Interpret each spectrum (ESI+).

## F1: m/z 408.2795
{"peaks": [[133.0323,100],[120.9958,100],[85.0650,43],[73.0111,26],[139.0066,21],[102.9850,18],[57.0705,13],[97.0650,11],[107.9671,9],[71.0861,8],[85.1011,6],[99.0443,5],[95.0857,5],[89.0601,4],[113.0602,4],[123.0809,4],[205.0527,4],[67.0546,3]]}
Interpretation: Small ions: 99.0443 C5H7O2+, 97.0650 C6H9O+, 85.1011 C6H13+, 85.0650 C5H9O+, 71.0861 C5H11+, 57.0705 C4H9+. Formula candidates: C20H42NO5S+, score 0.15. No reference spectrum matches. Elutes at 7.0 min.

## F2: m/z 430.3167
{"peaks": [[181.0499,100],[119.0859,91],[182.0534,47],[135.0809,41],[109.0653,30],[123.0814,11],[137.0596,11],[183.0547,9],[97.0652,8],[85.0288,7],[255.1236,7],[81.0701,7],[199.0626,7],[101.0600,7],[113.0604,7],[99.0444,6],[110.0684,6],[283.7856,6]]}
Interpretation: Small ions: 135.0809 C9H11O+, 123.0814 C8H11O+, 119.0859 C9H11+, 109.0653 C7H9O+, 101.0600 C5H9O2+, 97.0652 C6H9O+, 85.0288 C4H5O2+, 81.0701 C6H9+. No confident formula. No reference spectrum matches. Elutes at 7.0 min.

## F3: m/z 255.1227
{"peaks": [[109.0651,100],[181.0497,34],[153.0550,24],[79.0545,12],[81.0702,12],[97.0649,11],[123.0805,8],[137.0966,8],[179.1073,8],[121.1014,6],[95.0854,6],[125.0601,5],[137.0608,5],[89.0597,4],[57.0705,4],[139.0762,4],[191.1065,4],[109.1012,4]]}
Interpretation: Losses from the precursor: C6H10O4 to 109.0651. Ion C13H19O5+, likely [M+H]+ of C13H18O5; structure open. Elutes at 7.0 min.

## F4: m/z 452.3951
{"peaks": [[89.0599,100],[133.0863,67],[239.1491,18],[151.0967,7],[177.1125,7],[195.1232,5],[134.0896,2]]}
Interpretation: Fragments: 239.1491 C10H23O6+, 195.1232 C8H19O5+, 151.0967 C6H15O4+. [M+NH4]+ of C24H50O6; probably CCCCCCCCCCCCCCOCCOCCOCCOCCOCCO or a near isomer. Likely class: Organooxygen compounds. Elutes at 7.1 min.
Structure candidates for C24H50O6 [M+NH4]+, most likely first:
CCCCCCCCCCCCCCOCCOCCOCCOCCOCCO: 0.74
none of these: 0.26

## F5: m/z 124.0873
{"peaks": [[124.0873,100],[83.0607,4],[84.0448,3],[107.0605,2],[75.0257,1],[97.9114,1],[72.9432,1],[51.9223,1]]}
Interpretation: Losses from the precursor: NH3 to 107.0605. Composition C6H10N3+; not identified further. This scan alone may not settle the call. Elutes at 7.1 min.

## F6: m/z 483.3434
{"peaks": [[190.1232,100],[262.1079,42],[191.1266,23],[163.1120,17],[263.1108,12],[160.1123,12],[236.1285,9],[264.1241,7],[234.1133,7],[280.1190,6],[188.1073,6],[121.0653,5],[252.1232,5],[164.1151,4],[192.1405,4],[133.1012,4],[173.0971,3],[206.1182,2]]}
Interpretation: Tentative composition C26H47N2O6+. Another ion of the same compound would help confirm this. Elutes at 7.1 min.

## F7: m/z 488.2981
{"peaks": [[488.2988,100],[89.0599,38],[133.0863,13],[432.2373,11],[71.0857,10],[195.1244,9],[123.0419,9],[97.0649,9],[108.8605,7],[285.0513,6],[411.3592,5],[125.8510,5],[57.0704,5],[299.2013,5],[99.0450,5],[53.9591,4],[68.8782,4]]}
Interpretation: Losses from the precursor: C4H8 to 432.2373. Main product ions: 432.2373 C22H35NNaO6+, 123.0419 C5H8NaO2+, 71.0857 C5H11+. Tentative composition C26H43NNaO6+. Elutes at 7.1 min.

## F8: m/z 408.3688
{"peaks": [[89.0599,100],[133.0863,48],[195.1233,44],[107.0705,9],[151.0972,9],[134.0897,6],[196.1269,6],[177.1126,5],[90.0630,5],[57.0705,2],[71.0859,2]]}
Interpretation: [M+NH4]+ of C22H46O5; a weak lead is 2-[2-[2-(2-tetradecoxyethoxy)ethoxy]ethoxy]ethanol, CCCCCCCCCCCCCCOCCOCCOCCOCCO or something close to it. Likely class: Organooxygen compounds. Elutes at 7.1 min.
Structure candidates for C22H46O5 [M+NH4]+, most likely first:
2-[2-[2-(2-tetradecoxyethoxy)ethoxy]ethoxy]ethanol, CCCCCCCCCCCCCCOCCOCCOCCOCCO: 0.65
none of these: 0.35

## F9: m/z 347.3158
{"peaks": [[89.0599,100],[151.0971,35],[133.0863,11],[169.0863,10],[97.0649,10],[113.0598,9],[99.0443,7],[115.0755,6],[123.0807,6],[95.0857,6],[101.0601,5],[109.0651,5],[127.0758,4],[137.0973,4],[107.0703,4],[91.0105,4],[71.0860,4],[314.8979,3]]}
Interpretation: Fragments: 151.0971 C6H15O4+, 123.0807 C8H11O+, 115.0755 C6H11O2+, 113.0598 C6H9O2+, 99.0443 C5H7O2+, 97.0649 C6H9O+. [M+H]+ of C20H42O4; a weak lead is 2-[2-(2-tetradecoxyethoxy)ethoxy]ethanol, CCCCCCCCCCCCCCOCCOCCOCCO or something close to it. Likely class: Organooxygen compounds. Elutes at 7.1 min.
Structure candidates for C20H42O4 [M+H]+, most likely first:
2-[2-(2-tetradecoxyethoxy)ethoxy]ethanol, CCCCCCCCCCCCCCOCCOCCOCCO: 0.55
none of these: 0.45

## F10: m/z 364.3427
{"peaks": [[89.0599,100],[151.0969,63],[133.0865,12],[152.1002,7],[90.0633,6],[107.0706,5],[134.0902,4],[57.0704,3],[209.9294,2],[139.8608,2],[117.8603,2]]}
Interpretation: [M+NH4]+ of C20H42O4; a weak lead is 2-[2-(2-tetradecoxyethoxy)ethoxy]ethanol, CCCCCCCCCCCCCCOCCOCCOCCO or something close to it. Likely class: Organooxygen compounds. Elutes at 7.1 min.
Structure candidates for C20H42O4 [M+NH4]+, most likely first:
2-[2-(2-tetradecoxyethoxy)ethoxy]ethanol, CCCCCCCCCCCCCCOCCOCCOCCO: 0.58
none of these: 0.42

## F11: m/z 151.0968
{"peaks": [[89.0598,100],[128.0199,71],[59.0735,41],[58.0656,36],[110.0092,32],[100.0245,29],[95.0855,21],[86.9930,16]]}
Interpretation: [M+H]+ of C6H14O4, probably Triethylene glycol, OCCOCCOCCO. Much of the strong signal is not assigned to this ion. Elutes at 7.1 min.

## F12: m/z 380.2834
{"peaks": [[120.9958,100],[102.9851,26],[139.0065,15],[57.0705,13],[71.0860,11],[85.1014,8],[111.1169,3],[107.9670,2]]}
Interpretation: Fragments: 120.9958 C3H5O3S+, 102.9851 C3H3O2S+. Ion C19H42NO4S+, likely [M+NH4]+ of C19H38O4S; structure open. Elutes at 7.2 min.

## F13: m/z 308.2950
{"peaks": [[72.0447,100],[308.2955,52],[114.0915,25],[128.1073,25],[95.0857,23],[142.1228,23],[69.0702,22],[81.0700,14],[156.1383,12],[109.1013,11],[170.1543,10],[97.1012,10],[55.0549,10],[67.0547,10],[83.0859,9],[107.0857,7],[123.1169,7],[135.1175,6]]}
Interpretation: Peaks explained: 128.1073 C7H14NO+, 114.0915 C6H12NO+, 72.0447 C3H6NO+. Tentatively the lipid FA 18:2 amide of dimethylamine (C20H37NO, [M+H]+). Elutes at 7.4 min.

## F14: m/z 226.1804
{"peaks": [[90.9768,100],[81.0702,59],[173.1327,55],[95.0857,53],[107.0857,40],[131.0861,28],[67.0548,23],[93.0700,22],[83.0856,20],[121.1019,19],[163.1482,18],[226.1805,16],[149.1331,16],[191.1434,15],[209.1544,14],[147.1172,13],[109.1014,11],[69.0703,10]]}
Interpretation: Losses from the precursor: NH3 to 209.1544, H2O + NH3 to 191.1434. Fragment formulas: 173.1327 C13H17+, 81.0702 C6H9+. Composition C13H24NO2+; not identified further. Elutes at 7.4 min.

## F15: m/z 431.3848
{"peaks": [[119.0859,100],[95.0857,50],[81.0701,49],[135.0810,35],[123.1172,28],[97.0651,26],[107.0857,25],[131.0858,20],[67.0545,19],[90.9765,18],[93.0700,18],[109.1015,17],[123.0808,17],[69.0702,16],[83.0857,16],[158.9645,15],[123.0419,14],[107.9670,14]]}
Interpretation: Small ions: 135.0810 C9H11O+, 131.0858 C10H11+, 123.1172 C9H15+, 119.0859 C9H11+, 107.0857 C8H11+, 97.0651 C6H9O+, 95.0857 C7H11+, 81.0701 C6H9+. Formula candidates: C24H51N2O4+, score 0.48. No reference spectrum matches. Elutes at 7.4 min.

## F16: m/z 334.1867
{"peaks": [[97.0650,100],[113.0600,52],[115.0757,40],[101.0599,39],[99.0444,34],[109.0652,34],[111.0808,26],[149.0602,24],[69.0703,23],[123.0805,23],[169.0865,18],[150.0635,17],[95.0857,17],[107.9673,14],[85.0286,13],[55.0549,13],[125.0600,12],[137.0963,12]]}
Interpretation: Ion C15H28NO7+, likely [M+NH4]+ of C15H24O7; structure open. Elutes at 7.4 min.
Structure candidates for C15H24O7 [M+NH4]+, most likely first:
CC1(C)OCC(C2OC(C)(C)OC2C2OC(C)(C)OC2=O)O1: 0.11
none of these: 0.89

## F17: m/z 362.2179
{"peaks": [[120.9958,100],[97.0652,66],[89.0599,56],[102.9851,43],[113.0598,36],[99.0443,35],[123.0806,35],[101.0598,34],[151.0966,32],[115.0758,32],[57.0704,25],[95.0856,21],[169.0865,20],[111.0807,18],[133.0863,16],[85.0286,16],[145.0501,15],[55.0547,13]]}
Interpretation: Main product ions: 123.0806 C8H11O+, 113.0598 C6H9O2+, 101.0598 C5H9O2+, 99.0443 C5H7O2+, 97.0652 C6H9O+, 89.0599 C4H9O2+. Tentative composition C17H32NO7+. Elutes at 7.5 min.

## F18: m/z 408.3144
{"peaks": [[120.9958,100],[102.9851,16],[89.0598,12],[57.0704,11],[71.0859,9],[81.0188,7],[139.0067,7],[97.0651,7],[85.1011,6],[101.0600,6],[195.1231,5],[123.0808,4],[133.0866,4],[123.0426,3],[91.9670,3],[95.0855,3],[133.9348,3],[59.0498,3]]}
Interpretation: Ion C21H46NO4S+, likely [M+NH4]+ of C21H42O4S; structure open. Elutes at 7.5 min.

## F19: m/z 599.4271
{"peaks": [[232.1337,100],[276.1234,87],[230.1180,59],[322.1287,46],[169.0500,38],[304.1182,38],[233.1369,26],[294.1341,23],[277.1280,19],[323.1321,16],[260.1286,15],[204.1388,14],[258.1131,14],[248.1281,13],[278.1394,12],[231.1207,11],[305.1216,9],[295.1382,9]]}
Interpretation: Small ions: 169.0500 C8H9O4+. No confident formula. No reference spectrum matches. Elutes at 7.5 min.

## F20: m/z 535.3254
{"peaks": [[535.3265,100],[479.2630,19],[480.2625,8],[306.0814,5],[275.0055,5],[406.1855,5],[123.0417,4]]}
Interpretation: Losses from the precursor: C4H8 to 479.2630. Tentative composition C28H48NaO8+. Elutes at 7.6 min.

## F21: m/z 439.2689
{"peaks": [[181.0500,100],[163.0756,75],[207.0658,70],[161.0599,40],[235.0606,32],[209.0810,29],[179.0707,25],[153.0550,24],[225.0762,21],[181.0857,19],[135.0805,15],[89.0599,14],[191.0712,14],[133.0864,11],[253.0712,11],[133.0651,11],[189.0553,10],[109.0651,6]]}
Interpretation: Tentative composition C24H39O7+. This spectrum alone may not be enough to confirm it. Elutes at 7.6 min.

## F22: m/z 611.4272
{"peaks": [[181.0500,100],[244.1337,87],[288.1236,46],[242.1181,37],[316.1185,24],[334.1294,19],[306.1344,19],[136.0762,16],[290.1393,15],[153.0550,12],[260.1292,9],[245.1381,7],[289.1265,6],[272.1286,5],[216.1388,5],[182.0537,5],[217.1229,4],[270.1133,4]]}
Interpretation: Small ions: 153.0550 C8H9O3+, 136.0762 C8H10NO+. No confident formula. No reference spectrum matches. Elutes at 7.6 min.

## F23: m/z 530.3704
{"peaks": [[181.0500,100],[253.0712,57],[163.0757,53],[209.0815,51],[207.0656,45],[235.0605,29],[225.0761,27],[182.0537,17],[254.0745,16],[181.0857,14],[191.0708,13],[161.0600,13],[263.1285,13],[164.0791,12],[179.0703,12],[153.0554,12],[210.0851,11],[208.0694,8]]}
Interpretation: Ion C28H52NO8+, likely [M+NH4]+ of C28H48O8; structure open. This scan alone may not settle the call. Elutes at 7.6 min.

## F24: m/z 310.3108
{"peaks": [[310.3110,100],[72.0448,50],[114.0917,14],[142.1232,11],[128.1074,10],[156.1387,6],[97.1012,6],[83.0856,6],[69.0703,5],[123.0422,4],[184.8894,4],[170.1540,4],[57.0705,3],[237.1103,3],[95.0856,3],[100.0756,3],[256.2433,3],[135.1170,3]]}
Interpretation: Probably FA 18:1 amide of dimethylamine, C20H39NO, as [M+H]+. Elutes at 7.7 min.

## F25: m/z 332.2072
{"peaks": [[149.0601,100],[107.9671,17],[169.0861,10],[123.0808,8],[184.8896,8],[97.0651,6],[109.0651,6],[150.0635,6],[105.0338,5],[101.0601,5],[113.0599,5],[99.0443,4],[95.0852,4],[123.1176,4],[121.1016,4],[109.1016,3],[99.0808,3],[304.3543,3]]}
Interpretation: Ion C16H30NO6+, likely [M+NH4]+ of C16H26O6; structure open. This scan alone may not settle the call. Elutes at 7.7 min.

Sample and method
Species: Homo sapiens
MS platform: Q Exactive
Study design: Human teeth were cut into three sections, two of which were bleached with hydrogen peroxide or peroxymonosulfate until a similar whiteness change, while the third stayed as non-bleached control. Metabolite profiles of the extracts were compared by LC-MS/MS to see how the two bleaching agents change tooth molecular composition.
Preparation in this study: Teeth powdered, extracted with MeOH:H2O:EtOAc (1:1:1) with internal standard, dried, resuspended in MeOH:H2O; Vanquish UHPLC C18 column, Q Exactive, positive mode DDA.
This injection: material: tooth crown (enamel and dentin); method: C18 LC-MS/MS positive mode DDA, Q Exactive; treatment: no bleaching (control)
Title: phase 3 300 human teeth samples
Accession: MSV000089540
